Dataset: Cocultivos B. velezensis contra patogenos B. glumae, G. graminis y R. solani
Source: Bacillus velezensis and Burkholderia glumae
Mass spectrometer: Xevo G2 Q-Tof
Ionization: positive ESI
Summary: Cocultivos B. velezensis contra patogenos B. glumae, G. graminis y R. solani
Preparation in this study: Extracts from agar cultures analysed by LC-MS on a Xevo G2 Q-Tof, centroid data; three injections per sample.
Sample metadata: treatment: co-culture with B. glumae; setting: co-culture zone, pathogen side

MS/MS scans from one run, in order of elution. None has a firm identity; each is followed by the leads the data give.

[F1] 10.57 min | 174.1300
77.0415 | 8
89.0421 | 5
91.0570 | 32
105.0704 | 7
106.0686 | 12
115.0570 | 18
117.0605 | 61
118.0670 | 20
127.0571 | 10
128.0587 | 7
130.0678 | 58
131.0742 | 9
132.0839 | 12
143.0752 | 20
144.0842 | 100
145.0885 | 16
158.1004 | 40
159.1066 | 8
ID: Precursor loses C4H8 to 118.0670, C3H9N to 115.0570. By mass alone: 105.0704 C8H9+. No formula scored well. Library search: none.

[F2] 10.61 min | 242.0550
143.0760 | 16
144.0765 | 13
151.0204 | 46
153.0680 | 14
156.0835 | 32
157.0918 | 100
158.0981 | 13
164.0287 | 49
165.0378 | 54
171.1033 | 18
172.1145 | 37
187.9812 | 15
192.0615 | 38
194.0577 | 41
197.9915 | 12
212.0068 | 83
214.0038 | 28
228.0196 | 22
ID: Precursor loses H3PO4 to 144.0765. No formula scored well. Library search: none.

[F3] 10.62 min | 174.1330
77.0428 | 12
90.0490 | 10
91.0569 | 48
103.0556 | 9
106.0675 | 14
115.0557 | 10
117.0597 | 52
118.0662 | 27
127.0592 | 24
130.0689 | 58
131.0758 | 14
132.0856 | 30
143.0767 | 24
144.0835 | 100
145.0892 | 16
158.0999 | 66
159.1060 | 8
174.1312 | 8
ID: Precursor loses C3H6 to 132.0856. No formula scored well. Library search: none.

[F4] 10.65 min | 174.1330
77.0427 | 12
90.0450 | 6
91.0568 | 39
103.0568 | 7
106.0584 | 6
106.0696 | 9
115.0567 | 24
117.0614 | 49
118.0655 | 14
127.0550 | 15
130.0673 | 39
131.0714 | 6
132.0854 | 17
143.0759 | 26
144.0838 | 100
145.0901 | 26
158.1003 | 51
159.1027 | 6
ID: Precursor loses C3H6 to 132.0854. No formula scored well. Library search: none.

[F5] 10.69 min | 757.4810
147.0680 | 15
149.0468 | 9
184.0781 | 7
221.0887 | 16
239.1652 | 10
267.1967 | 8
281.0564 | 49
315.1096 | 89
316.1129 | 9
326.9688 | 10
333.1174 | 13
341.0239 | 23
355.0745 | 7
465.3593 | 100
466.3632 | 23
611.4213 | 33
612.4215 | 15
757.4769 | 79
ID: Precursor loses C6H10O4 to 611.4213. By mass alone: 149.0468 C6H5N4O+. No formula scored well. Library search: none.

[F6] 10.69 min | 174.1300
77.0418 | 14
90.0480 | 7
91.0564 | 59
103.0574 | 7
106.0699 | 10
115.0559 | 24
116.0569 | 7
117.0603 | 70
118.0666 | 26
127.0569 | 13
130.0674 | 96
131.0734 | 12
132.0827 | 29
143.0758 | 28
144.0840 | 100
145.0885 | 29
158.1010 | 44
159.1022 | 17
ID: Precursor loses C3H6 to 132.0827, C3H9N to 115.0559. No formula scored well. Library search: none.

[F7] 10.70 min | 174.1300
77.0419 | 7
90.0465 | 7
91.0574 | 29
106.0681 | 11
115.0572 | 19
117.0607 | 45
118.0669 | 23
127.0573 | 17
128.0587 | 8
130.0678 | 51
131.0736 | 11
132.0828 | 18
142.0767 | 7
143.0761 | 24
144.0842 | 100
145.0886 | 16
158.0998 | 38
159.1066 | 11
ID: Precursor loses C3H6 to 132.0828, C4H8 to 118.0669. No formula scored well. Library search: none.

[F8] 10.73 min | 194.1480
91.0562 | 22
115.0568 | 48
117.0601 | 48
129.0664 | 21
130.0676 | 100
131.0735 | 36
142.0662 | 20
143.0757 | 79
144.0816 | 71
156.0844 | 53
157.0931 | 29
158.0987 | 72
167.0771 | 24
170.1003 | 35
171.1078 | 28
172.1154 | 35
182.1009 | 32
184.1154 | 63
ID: No formula scored well. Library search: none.

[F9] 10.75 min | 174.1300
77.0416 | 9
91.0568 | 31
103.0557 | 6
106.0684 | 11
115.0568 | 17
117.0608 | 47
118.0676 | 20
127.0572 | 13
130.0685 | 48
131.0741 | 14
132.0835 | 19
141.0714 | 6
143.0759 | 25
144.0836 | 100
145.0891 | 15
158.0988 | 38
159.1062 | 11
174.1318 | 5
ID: Precursor loses C3H6 to 132.0835, C4H8 to 118.0676, C3H9N to 115.0568. By mass alone: 103.0557 C8H7+. No formula scored well. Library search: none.

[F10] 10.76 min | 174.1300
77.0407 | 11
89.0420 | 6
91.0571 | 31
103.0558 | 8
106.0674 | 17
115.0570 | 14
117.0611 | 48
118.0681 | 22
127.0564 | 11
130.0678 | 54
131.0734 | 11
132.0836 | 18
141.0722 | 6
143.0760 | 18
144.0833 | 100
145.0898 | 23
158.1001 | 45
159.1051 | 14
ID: Precursor loses C3H6 to 132.0836, C3H9N to 115.0570, C5H8 to 106.0674. No formula scored well. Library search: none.

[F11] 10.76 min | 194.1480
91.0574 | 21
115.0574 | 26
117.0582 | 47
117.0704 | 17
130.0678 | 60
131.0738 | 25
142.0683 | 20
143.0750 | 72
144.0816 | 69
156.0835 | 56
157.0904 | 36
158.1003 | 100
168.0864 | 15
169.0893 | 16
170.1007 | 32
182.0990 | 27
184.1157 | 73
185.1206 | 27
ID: No formula scored well. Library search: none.

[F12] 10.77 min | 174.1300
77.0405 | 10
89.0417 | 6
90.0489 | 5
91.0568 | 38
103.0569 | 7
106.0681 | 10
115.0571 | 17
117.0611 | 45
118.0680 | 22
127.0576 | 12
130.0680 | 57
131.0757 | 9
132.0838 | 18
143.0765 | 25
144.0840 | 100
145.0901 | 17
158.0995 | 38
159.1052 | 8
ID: Precursor loses C4H8 to 118.0680, C3H9N to 115.0571. No formula scored well. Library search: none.

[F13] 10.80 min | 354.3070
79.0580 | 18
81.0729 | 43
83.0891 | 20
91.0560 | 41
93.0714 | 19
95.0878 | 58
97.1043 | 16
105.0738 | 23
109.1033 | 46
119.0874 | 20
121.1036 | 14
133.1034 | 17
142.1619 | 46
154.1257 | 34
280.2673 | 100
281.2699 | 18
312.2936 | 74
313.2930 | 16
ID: No formula scored well. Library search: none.

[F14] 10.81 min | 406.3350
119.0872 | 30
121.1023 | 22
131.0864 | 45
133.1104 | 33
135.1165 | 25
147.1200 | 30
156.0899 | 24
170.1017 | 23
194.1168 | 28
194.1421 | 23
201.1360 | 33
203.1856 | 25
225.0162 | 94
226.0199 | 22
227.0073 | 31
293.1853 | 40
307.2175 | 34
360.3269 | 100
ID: Likely formula C25H43NO3 ([M+H]+, ion C25H44NO3+). Some main peaks are unassigned, so the spectrum may be mixed.

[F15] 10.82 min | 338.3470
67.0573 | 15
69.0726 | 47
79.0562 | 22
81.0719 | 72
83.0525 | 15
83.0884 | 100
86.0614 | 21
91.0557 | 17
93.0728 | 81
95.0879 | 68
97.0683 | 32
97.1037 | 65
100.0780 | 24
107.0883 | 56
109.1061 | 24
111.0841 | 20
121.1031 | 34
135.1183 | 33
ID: By mass alone: 135.1183 C10H15+, 86.0614 C4H8NO+. No formula scored well. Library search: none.
